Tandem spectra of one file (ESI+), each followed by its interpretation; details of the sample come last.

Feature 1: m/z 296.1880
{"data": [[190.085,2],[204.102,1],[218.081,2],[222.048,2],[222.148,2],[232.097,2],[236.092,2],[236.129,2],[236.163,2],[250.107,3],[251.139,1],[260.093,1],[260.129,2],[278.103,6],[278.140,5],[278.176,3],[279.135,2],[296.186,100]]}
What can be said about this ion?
Formula: undetermined. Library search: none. Retention 157 s.

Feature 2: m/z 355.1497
{"data": [[173.096,21,"C12H13O+ (loss of C4H10N2O6)"],[189.091,21,"C12H13O2+ (loss of C4H10N2O5)"],[203.069,19,"C12H11O3+ (loss of C4H12N2O4)"],[217.084,20],[231.100,20],[273.113,26],[291.089,23],[291.126,27],[292.118,22,"C15H18NO5+ (loss of CH5NO2)"],[305.113,23,"C15H17N2O5+ (loss of CH6O2)"],[309.099,20],[319.122,33],[320.114,24,"C16H18NO6+ (loss of H2O + NH3)"],[323.124,35,"C15H19N2O6+ (loss of CH4O)"],[337.096,20],[337.138,74],[338.123,37,"C16H20NO7+ (loss of NH3)"],[355.150,100,"C16H23N2O7+ precursor"]]}
Annotation?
Ion formula probably C16H23N2O7+. This ion alone may not settle the call. (p = 0.83). Retention 157 s.

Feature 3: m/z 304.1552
{"data": [[98.060,3,"C5H8NO+"],[124.039,1,"C6H6NO2+ (loss of C11H16O2)"],[124.076,1,"C7H10NO+ (loss of C10H12O3)"],[180.102,1,"C10H14NO2+ (loss of C7H8O2)"],[198.112,3,"C10H16NO3+ (loss of C7H6O)"],[200.143,1,"C14H18N+ (loss of C3H4O4)"],[226.123,1,"C15H16NO+ (loss of C2H6O3)"],[241.107,1],[244.135,1],[258.150,1,"C16H20NO2+ (loss of CH2O2)"],[260.166,2],[269.101,1],[286.111,2],[286.147,3],[286.182,1],[287.108,1],[287.140,1],[304.155,100,"C17H22NO4+ precursor"]]}
What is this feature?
Ion formula probably C17H22NO4+. (p = 0.67). Retention 157 s.

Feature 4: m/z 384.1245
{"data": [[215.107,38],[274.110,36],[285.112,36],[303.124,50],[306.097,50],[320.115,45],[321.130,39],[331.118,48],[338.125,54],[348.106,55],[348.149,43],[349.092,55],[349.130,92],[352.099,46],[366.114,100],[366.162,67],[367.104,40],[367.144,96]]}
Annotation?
Ion formula probably C21H19FNO5+. Retention 159 s.

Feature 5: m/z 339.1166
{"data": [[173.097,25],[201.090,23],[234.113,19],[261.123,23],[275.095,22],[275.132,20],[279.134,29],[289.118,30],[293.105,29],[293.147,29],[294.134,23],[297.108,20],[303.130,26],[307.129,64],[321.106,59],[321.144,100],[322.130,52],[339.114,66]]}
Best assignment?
Mass differences fit H2O to 321.106. Formula: undetermined. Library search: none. Retention 159 s.

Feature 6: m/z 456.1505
{"data": [[255.102,34,"C16H15O3+"],[271.097,37,"C16H15O4+ (loss of C4H11NO7)"],[285.112,32,"C17H17O4+ (loss of C3H9NO7)"],[329.102,33,"C18H17O6+ (loss of C2H9NO5)"],[347.113,30,"C18H19O7+ (loss of C2H7NO4)"],[357.095,30,"C19H17O7+ (loss of CH9NO4)"],[357.134,42],[375.107,83,"C19H19O8+ (loss of CH7NO3)"],[375.147,31],[378.119,36,"C18H20NO8+ (loss of C2H6O3)"],[393.120,55,"C19H21O9+ (loss of CH5NO2)"],[403.093,59],[403.140,53],[421.114,100,"C20H21O10+ (loss of H2O + NH3)"],[421.156,65],[424.130,41],[438.145,58],[439.127,60]]}
What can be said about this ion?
Ion formula probably C20H26NO11+. (p = 0.57). Retention 159 s.

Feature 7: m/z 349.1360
{"data": [[173.096,4,"C12H13O+ (loss of C3H9N2NaO5)"],[185.097,4,"C13H13O+ (loss of C2H9N2NaO5)"],[215.107,4,"C14H15O2+ (loss of CH7N2NaO4)"],[243.103,4],[285.117,5],[287.140,4],[289.117,9],[299.103,4],[303.130,9,"C14H20N2NaO4+ (loss of CH2O2)"],[304.117,4,"C14H19NNaO5+ (loss of CH3NO)"],[305.150,9],[313.114,5],[317.113,16],[317.150,6],[331.127,24,"C15H20N2NaO5+ (loss of H2O)"],[331.166,12],[332.114,4],[349.139,100,"C15H22N2NaO6+ precursor"]]}
Which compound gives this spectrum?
Ion formula probably C15H22N2NaO6+. This ion alone may not settle the call. (p = 0.60). Retention 160 s.

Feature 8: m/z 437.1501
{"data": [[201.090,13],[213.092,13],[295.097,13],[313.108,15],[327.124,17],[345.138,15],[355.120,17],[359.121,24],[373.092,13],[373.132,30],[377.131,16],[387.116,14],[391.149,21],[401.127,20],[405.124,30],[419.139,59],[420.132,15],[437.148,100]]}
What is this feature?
Mass differences fit H2O to 419.139, CH4O to 405.124. Tentative formulas, best first: C22H24F3N2O2S+ 0.09. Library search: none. Retention 164 s.

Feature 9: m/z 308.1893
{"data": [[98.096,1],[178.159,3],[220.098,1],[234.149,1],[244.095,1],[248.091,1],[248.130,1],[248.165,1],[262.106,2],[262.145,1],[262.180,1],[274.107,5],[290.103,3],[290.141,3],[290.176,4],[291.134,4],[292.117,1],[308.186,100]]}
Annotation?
Small ions: 98.096 C6H12N+. Formula: undetermined. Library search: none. Retention 165 s.

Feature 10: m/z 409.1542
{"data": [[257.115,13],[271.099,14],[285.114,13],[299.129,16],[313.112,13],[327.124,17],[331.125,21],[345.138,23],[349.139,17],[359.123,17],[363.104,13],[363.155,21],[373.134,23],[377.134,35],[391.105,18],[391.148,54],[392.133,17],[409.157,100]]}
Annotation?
Reads as calcium adduct ion (CaC14H31N3O6S+). (p = 0.69). Retention 169 s.

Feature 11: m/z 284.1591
{"data": [[89.060,4,"C4H9O2+ (loss of C9H13N3O2)"],[110.071,2,"C5H8N3+ (loss of C8H14O4)"],[133.086,2,"C6H13O3+ (loss of C7H9N3O)"],[156.077,3,"C6H10N3O2+ (loss of C7H12O2)"],[170.093,8,"C7H12N3O2+ (loss of C6H10O2)"],[192.102,3,"C11H14NO2+ (loss of C2H8N2O2)"],[210.149,3,"C12H20NO2+ (loss of CH2N2O2)"],[222.160,3,"C12H20N3O+ (loss of CH2O3)"],[224.103,3,"C10H14N3O3+ (loss of C3H8O)"],[224.164,6],[238.106,4,"C12H16NO4+ (loss of CH6N2)"],[248.141,5],[252.135,8,"C12H18N3O3+ (loss of CH4O)"],[266.105,4],[266.151,22,"C13H20N3O3+ (loss of H2O)"],[266.177,3],[267.136,3],[284.161,100,"C13H22N3O4+ precursor"]]}
Annotation?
Ion formula probably C13H22N3O4+. (p = 0.85). Retention 170 s.

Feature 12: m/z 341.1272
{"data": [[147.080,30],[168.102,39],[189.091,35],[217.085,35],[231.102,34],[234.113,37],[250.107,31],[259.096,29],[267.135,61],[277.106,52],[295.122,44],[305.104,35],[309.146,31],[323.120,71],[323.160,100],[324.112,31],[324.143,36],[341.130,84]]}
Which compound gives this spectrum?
Mass differences fit CH2O2 to 295.122. Formula: undetermined. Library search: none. Retention 171 s.

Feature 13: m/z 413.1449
{"data": [[201.091,58,"C13H13O2+"],[203.069,55,"C12H11O3+"],[227.106,53,"C15H15O2+ (loss of C4H10O8)"],[229.086,64,"C14H13O3+ (loss of C5H12O7)"],[243.101,77,"C15H15O3+ (loss of C4H10O7)"],[257.118,53,"C16H17O3+ (loss of C3H8O7)"],[271.097,52,"C16H15O4+ (loss of C3H10O6)"],[289.108,78,"C16H17O5+ (loss of C3H8O5)"],[317.104,71,"C17H17O6+ (loss of C2H8O4)"],[331.118,92,"C18H19O6+ (loss of CH6O4)"],[335.117,76],[349.129,76,"C18H21O7+ (loss of CH2O2 + H2O)"],[359.113,60,"C19H19O7+ (loss of 3 H2O)"],[363.114,69],[377.123,77,"C19H21O8+ (loss of 2 H2O)"],[378.117,58],[395.140,100],[396.125,50]]}
Identity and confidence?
Likely formula C19H24O10 ([M+H]+, ion C19H25O10+). (p = 0.94). Retention 173 s.

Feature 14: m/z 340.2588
{"data": [[96.081,24,"C6H10N+"],[113.107,12,"C6H13N2+"],[114.091,24,"C6H12NO+"],[209.165,51,"C12H21N2O+ (loss of C6H13NO2)"],[226.191,6,"C12H24N3O+ (loss of C6H10O2)"],[227.175,22,"C12H23N2O2+ (loss of C6H11NO)"],[228.160,2],[308.113,2],[322.129,5],[322.174,2],[322.249,100,"C18H32N3O2+ (loss of H2O)"],[340.259,83,"C18H34N3O3+ precursor"]]}
Annotation?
[M+H]+ of C18H33N3O3; best candidate, uncertain: O=C1CCCCCNC(=O)CCCCCNC(=O)CCCCCN1. Class: Lactams. (p = 0.54). Retention 175 s.
Ranked candidates for C18H33N3O3 [M+H]+: O=C1CCCCCNC(=O)CCCCCNC(=O)CCCCCN1 (54%); not listed (46%)

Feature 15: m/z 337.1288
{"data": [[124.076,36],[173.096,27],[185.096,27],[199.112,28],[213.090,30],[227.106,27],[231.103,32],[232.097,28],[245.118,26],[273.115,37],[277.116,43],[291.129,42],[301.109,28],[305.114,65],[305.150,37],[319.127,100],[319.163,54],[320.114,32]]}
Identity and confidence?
Mass differences fit 2 H2O to 301.109. Small ions: 124.076 C7H10NO+. Formula: undetermined. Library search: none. Retention 178 s.

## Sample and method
Source given for the study: environmental samples
Instrument: Q Exactive
Study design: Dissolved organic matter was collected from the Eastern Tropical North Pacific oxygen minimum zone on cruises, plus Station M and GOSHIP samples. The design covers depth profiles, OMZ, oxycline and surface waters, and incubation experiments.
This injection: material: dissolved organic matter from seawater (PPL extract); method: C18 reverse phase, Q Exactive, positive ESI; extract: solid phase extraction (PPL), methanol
Data set: Lab ETNP 2017 and 2018
